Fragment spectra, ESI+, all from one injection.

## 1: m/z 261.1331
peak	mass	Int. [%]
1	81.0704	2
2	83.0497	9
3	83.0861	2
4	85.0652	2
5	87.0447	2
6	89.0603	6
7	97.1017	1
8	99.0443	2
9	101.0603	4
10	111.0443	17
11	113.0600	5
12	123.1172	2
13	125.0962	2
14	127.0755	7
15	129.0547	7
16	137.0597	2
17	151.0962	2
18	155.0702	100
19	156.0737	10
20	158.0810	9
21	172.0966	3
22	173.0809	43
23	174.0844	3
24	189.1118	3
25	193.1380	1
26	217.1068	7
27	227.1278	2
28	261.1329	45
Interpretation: Reads as magnesium adduct ion (MgC12H19N3O2+). (p = 0.65). RT 2.6 min.

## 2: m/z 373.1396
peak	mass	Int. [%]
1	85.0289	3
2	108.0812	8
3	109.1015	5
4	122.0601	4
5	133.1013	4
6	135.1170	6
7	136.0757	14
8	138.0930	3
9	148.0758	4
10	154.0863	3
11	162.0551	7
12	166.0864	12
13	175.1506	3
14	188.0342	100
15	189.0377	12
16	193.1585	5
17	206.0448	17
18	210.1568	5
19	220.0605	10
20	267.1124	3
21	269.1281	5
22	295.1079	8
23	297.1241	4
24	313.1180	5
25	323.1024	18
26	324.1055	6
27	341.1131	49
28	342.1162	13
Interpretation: Likely formula C19H20N2O6 ([M+H]+, ion C19H21N2O6+). (p = 0.73). RT 2.6 min.
Annotated peaks: 341.1131 = C18H17N2O5+; 323.1024 = C18H15N2O4+; 313.1180 = C17H17N2O4+; 297.1241 = C17H17N2O3+; 295.1079 = C17H15N2O3+; 269.1281 = C16H17N2O2+; 220.0605 = C11H10NO4+; 206.0448 = C10H8NO4+; 188.0342 = C10H6NO3+; 166.0864 = C9H12NO2+; 162.0551 = C9H8NO2+; 148.0758 = C9H10NO+; 136.0757 = C8H10NO+; 135.1170 = C10H15+; 109.1015 = C8H13+; 108.0812 = C7H10N+

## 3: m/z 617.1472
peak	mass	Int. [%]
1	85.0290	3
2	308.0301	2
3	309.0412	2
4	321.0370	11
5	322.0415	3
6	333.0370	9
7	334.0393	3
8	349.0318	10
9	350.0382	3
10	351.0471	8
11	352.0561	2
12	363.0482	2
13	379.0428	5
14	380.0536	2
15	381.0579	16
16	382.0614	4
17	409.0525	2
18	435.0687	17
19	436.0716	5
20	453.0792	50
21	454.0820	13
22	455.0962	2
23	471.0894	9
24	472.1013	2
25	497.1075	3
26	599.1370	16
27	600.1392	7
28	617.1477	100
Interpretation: Likely 2''-O-rhamnosylisoorietin, CC1OC(OC2C(c3c(O)cc4oc(-c5ccc(O)c(O)c5)cc(=O)c4c3O)OC(CO)C(O)C2O)C(O)C(O)C1O or a close isomer (C27H30O15, [M+Na]+). (p = 0.85). RT 2.8 min.
Possible structures for C27H30O15 [M+Na]+ (probability): 2''-O-rhamnosylisoorietin, CC1OC(OC2C(c3c(O)cc4oc(-c5ccc(O)c(O)c5)cc(=O)c4c3O)OC(CO)C(O)C2O)C(O)C(O)C1O: 33%; Orientin 2''-O-rhamnoside, CC1OC(OC2C(c3c(O)cc(O)c4c(=O)cc(-c5ccc(O)c(O)c5)oc34)OC(CO)C(O)C2O)C(O)C(O)C1O: 4%; other: 63%
Annotated peaks: 617.1477 = C27H30NaO15+ (precursor); 599.1370 = C27H28NaO14+; 471.0894 = C21H20NaO11+; 453.0792 = C21H18NaO10+; 435.0687 = C21H16NaO9+; 409.0525 = C19H14NaO9+; 381.0579 = C18H14NaO8+; 379.0428 = C18H12NaO8+; 363.0482 = C18H12NaO7+; 351.0471 = C17H12NaO7+; 349.0318 = C17H10NaO7+; 333.0370 = C17H10NaO6+; 321.0370 = C16H10NaO6+; 85.0290 = C4H5O2+

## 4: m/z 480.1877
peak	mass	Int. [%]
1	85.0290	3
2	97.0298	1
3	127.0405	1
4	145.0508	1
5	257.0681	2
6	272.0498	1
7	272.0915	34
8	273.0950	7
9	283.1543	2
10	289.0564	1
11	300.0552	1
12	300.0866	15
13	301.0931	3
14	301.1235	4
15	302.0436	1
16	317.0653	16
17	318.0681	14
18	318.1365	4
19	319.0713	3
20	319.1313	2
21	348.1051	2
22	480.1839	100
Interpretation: Losses from the precursor: C6H10O5 to 318.1365. Small ions: 85.0290 C4H5O2+. RT 2.8 min.

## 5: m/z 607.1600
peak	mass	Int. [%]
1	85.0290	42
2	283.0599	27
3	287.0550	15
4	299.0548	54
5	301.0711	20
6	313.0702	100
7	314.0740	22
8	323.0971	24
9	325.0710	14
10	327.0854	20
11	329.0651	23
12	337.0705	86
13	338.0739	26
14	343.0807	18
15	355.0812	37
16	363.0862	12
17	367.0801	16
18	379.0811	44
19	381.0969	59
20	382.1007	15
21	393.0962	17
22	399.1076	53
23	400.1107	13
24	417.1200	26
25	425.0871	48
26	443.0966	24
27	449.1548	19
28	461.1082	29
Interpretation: Tentative formulas, best first: C35H27O10+ (96% of fragment height); C27H31N2O12S+ (100% of fragment height). Top candidate: [M+H]+ of C35H26O10. Assuming C35H27O10+: peaks explained: 449.1548 C33H21O2+, 443.0966 C22H19O10+, 425.0871 C22H17O9+, 399.1076 C21H19O8+, 393.0962 C22H17O7+, 381.0969 C21H17O7+, 379.0811 C21H15O7+, 367.0801 C20H15O7+, 363.0862 C21H15O6+, 355.0812 C19H15O7+, 343.0807 C18H15O7+, 337.0705 C19H13O6+, 329.0651 C17H13O7+, 327.0854 C18H15O6+, 325.0710 C18H13O6+, 313.0702 C17H13O6+, 301.0711 C16H13O6+, 299.0548 C16H11O6+, 287.0550 C15H11O6+, 283.0599 C16H11O5+, 85.0290 C4H5O2+. RT 2.8 min.

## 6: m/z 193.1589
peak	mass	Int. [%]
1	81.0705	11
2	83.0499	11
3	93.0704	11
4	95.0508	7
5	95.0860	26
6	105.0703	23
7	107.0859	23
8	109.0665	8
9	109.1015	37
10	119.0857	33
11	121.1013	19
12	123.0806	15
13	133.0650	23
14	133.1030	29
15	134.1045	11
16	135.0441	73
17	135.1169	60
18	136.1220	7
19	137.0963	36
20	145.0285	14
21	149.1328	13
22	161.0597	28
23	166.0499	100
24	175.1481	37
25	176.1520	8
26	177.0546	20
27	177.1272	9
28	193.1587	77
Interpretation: Composition C13H21O+; not identified further. (p = 1.00). RT 2.7 min.
Possible structures for C13H20O [M+H]+ (probability): Ionone, CC(=O)C=CC1C(C)=CCCC1(C)C: 21%; pseudoionone, CC(=O)C=CC=C(C)CCC=C(C)C: 6%; other: 73%
Annotated peaks: 193.1587 = C13H21O+ (precursor); 177.1272 = C12H17O+; 175.1481 = C13H19+; 149.1328 = C11H17+; 137.0963 = C9H13O+; 135.1169 = C10H15+; 123.0806 = C8H11O+; 121.1013 = C9H13+; 119.0857 = C9H11+; 109.1015 = C8H13+; 107.0859 = C8H11+; 105.0703 = C8H9+; 95.0860 = C7H11+; 93.0704 = C7H9+; 83.0499 = C5H7O+; 81.0705 = C6H9+

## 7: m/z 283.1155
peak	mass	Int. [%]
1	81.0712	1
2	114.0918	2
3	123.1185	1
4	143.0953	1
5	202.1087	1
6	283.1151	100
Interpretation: Composition C12H20NaO6+; not identified further. This ion alone may not settle the call. RT 2.6 min.

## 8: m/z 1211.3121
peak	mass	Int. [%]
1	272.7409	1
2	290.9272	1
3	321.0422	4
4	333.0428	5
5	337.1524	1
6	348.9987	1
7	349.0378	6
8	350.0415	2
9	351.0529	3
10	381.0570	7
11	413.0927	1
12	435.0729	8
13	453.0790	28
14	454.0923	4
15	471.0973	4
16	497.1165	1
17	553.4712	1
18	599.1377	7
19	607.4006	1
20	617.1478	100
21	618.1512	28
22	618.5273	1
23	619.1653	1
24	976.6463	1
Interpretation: Composition C54H60NaO30+; not identified further. Much of the strong signal is not assigned to this ion. RT 2.8 min.

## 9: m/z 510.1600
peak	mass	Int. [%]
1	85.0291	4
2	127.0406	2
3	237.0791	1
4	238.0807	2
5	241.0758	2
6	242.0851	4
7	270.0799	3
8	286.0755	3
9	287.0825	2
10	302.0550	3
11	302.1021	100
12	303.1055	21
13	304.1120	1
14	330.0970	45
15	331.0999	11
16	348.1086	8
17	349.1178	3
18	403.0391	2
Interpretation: Likely formula C23H27NO12 ([M+H]+, ion C23H28NO12+). (p = 0.71). RT 2.8 min.
Annotated peaks: 348.1086 = C17H18NO7+; 330.0970 = C17H16NO6+; 302.1021 = C16H16NO5+

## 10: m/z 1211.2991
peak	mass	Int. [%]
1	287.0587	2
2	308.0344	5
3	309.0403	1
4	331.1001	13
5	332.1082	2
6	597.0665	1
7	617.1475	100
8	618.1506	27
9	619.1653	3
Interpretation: Composition C54H60NaO30+; not identified further. Much of the strong signal is not assigned to this ion. RT 2.7 min.

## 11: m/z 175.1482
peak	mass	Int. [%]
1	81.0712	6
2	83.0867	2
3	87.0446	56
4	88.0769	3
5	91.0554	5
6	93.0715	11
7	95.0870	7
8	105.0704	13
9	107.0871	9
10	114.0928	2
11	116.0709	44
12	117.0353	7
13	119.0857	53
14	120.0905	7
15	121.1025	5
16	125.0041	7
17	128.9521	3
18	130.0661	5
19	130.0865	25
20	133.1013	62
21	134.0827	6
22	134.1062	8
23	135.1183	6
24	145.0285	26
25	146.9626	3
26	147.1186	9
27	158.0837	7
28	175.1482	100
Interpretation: Composition C13H19+; not identified further. This ion alone may not settle the call. RT 2.7 min.

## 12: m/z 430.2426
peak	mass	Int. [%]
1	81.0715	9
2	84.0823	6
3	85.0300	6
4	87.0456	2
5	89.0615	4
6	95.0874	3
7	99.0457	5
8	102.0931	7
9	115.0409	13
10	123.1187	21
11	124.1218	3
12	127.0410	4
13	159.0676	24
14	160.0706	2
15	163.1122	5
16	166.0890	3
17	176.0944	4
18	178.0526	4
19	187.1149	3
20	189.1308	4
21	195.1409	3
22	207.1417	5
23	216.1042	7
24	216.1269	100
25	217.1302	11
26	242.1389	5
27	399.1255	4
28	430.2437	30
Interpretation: Ion formula probably C21H36NO8+. This ion alone may not settle the call. Much of the strong signal is not assigned to this ion. RT 2.6 min.

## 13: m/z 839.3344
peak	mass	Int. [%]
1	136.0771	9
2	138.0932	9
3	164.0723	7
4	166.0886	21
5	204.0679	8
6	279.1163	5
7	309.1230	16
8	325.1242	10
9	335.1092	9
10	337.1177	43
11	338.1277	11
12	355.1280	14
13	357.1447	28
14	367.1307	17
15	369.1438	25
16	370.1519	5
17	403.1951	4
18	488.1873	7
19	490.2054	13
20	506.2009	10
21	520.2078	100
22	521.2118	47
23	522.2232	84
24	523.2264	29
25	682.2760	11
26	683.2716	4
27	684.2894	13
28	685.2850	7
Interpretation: Ion formula probably C41H51N4O15+. (p = 0.72). RT 2.6 min.
Annotated peaks: 683.2716 = C36H43O13+; 682.2760 = C38H40N3O9+; 522.2232 = C28H32N3O7+; 520.2078 = C28H30N3O7+; 490.2054 = C20H32N3O11+; 488.1873 = C20H30N3O11+; 370.1519 = C17H24NO8+; 369.1438 = C20H21N2O5+; 357.1447 = C19H21N2O5+; 355.1280 = C19H19N2O5+; 337.1177 = C19H17N2O4+; 309.1230 = C18H17N2O3+; 279.1163 = C22H15+

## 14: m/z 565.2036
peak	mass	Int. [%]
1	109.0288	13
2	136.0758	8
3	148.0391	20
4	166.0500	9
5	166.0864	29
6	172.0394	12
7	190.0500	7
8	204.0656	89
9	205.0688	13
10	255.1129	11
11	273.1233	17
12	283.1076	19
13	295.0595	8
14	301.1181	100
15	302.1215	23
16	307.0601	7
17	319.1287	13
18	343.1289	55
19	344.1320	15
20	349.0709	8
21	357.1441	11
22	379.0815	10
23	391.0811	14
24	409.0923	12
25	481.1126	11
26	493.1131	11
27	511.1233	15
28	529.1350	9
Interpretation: Ion formula probably C26H33N2O12+. (p = 0.76). RT 2.7 min.
Annotated peaks: 481.1126 = C20H21N2O12+; 357.1441 = C19H21N2O5+; 343.1289 = C18H19N2O5+; 319.1287 = C16H19N2O5+; 307.0601 = C18H11O5+; 301.1181 = C16H17N2O4+; 295.0595 = C17H11O5+; 283.1076 = C16H15N2O3+; 273.1233 = C15H17N2O3+; 255.1129 = C15H15N2O2+; 204.0656 = C11H10NO3+; 190.0500 = C10H8NO3+; 172.0394 = C10H6NO2+; 166.0864 = C9H12NO2+; 166.0500 = C8H8NO3+; 148.0391 = C8H6NO2+; 136.0758 = C8H10NO+; 109.0288 = C6H5O2+

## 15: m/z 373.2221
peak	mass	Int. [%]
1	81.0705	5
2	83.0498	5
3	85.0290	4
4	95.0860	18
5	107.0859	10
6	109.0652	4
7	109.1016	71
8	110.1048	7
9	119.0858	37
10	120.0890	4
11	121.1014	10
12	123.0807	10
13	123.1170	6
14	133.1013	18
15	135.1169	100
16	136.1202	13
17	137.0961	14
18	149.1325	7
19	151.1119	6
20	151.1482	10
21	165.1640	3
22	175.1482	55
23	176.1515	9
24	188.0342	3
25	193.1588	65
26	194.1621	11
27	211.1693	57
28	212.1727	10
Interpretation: Likely formula C19H32O7 ([M+H]+, ion C19H33O7+). Class: Fatty Acyls. (p = 0.98). RT 2.7 min.
Possible structures for C19H32O7 [M+H]+ (probability): CC1=CC(=O)CC(C)(C)C1CCC(C)OC1OC(CO)C(O)C(O)C1O: 12%; other: 88%
Annotated peaks: 211.1693 = C13H23O2+; 193.1588 = C13H21O+; 175.1482 = C13H19+; 151.1482 = C11H19+; 151.1119 = C10H15O+; 149.1325 = C11H17+; 137.0961 = C9H13O+; 135.1169 = C10H15+; 133.1013 = C10H13+; 123.1170 = C9H15+; 123.0807 = C8H11O+; 121.1014 = C9H13+; 119.0858 = C9H11+; 109.1016 = C8H13+; 109.0652 = C7H9O+; 107.0859 = C8H11+; 95.0860 = C7H11+; 85.0290 = C4H5O2+; 83.0498 = C5H7O+; 81.0705 = C6H9+

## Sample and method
Sample origin: Zea mays
Mass spectrometer: Q-Exactive
Method: Q-Exactive LC-MS/MS
Health: infected
Data set: 3D-Maize I
Accession: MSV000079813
